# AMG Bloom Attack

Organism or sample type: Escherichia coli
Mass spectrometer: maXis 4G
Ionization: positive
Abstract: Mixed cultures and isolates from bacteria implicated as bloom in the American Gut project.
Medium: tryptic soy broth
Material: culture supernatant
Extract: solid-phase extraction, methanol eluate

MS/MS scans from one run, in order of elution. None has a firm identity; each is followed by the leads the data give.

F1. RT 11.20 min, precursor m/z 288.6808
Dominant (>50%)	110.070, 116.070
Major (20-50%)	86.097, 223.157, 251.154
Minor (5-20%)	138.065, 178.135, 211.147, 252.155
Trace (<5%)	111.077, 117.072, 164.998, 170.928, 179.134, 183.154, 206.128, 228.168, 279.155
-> Small ions: 86.097 C5H12N+.

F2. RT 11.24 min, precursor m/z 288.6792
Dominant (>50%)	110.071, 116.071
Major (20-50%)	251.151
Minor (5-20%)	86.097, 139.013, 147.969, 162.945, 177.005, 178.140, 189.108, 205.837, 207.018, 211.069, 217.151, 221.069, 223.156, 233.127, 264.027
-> Small ions: 86.097 C5H12N+.

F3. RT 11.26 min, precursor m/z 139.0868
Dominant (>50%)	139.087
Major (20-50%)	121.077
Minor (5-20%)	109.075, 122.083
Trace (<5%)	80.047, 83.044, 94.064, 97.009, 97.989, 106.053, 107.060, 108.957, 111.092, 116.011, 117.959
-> Ion C7H11N2O+, likely [M+H]+ of C7H10N2O; structure open. (p = 0.86).
Peak formulas, by exact mass: 94.064 = C6H8N+ loss of CH3NO; 107.060 = C6H7N2+ loss of CH4O; 109.075 = C6H9N2+ loss of CH2O; 111.092 = C6H11N2+ loss of CO; 121.077 = C7H9N2+ loss of H2O; 139.087 = C7H11N2O+ precursor

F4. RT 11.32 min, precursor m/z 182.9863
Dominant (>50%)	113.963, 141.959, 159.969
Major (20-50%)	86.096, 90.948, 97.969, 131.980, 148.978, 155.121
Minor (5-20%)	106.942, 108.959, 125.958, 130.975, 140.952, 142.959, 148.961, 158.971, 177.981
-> Likely inorganic or metal-containing ion. This scan alone may not settle the call. (p = 0.74)

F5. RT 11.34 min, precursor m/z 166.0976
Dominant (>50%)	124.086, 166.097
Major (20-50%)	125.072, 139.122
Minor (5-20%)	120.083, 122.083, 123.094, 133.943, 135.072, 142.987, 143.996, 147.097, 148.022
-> Ion C8H12N3O+, likely [M+H]+ of C8H11N3O; structure open. This scan alone may not settle the call. (p = 0.87).
Structure candidates for C8H11N3O [M+H]+, most likely first: N-(4,6-dimethylpyrimidin-2-yl)acetamide, CC(=O)Nc1nc(C)cc(C)n1 (0.30); none of these (0.70)
Peak formulas, by exact mass: 124.086 = C6H10N3+ loss of C2H2O; 125.072 = C6H9N2O+ loss of C2H3N; 166.097 = C8H12N3O+ precursor

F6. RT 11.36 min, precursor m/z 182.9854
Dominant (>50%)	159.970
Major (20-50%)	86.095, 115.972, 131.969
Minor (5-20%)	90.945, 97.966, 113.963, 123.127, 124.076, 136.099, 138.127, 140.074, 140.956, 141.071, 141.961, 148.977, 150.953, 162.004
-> Likely inorganic or metal-containing ion. This scan alone may not settle the call. (p = 0.78)

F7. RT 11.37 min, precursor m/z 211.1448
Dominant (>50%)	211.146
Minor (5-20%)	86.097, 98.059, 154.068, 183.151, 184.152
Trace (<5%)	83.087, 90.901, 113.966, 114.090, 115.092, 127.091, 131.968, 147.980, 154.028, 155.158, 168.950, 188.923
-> Best ion formula, uncertain: C11H19N2O2+.

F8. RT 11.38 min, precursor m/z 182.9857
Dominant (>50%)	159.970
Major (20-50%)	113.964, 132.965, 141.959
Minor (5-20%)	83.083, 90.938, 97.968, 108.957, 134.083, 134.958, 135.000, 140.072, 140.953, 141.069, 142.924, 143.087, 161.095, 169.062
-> Likely inorganic or metal-containing ion. This scan alone may not settle the call. (p = 0.78)

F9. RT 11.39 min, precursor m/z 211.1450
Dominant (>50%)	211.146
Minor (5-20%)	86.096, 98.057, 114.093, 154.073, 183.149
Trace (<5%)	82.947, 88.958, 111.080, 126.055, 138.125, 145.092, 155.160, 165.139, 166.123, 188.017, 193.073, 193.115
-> [M+H]+ of C11H18N2O2; a weak lead is Cyclo(proline-leucine), CC(C)CC1NC(=O)C2CCCN2C1=O or something close to it. Class: Carboxylic acids and derivatives. (p = 0.57).
Structure candidates for C11H18N2O2 [M+H]+, most likely first: Cyclo(proline-leucine), CC(C)CC1NC(=O)C2CCCN2C1=O (0.57); CCCCC1NC(=O)C2CCCN2C1=O (0.06); none of these (0.37)
Peak formulas, by exact mass: 86.096 = C5H12N+; 111.080 = C7H11O+; 114.093 = C6H12NO+ loss of C5H7NO; 126.055 = C6H8NO2+ loss of C5H11N; 165.139 = C10H17N2+ loss of CH2O2; 166.123 = C10H16NO+ loss of CH3NO; 183.149 = C10H19N2O+ loss of CO; 211.146 = C11H19N2O2+ precursor

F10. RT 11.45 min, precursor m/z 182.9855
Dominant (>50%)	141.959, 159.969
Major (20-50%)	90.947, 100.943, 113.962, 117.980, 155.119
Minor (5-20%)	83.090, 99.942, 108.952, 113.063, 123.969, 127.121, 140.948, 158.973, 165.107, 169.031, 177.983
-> Likely inorganic or metal-containing ion. This scan alone may not settle the call. (p = 0.78)

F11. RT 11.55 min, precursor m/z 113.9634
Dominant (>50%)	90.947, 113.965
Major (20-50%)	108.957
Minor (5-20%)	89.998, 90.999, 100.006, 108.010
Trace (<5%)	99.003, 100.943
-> Likely inorganic or metal-containing ion. (p = 0.80)

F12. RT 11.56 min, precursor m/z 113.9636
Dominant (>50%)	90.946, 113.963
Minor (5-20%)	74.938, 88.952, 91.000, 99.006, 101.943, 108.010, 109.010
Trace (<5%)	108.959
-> Likely iron adduct ion: FeC2H4NO+. This scan alone may not settle the call. (p = 0.94)

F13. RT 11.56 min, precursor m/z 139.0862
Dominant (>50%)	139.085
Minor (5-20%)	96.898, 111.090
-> Ion C7H11N2O+, likely [M+H]+ of C7H10N2O; structure open. This scan alone may not settle the call. (p = 0.75).
Structure candidates for C7H10N2O [M+H]+, most likely first: N-(5-imino-3-methylcyclopenten-1-yl)formamide, CC1C=C(NC=O)C(=N)C1 (0.09); N-(4-methyl-1,2-dihydropyridin-6-yl)formamide, CC1=CCNC(NC=O)=C1 (0.03); 3-amino-5,6,7,7a-tetrahydro-1H-pyrrolizin-1-one, NC1=CC(=O)C2CCCN12 (0.03); none of these (0.85)
Peak formulas, by exact mass: 111.090 = C6H11N2+ loss of CO; 139.085 = C7H11N2O+ precursor

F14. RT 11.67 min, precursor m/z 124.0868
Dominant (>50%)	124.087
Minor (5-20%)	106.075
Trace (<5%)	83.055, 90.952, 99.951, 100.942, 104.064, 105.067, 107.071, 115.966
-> Best ion formula, uncertain: C6H10N3+.

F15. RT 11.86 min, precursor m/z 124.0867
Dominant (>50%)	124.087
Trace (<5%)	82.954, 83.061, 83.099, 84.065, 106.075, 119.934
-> Best ion formula, uncertain: C6H10N3+.
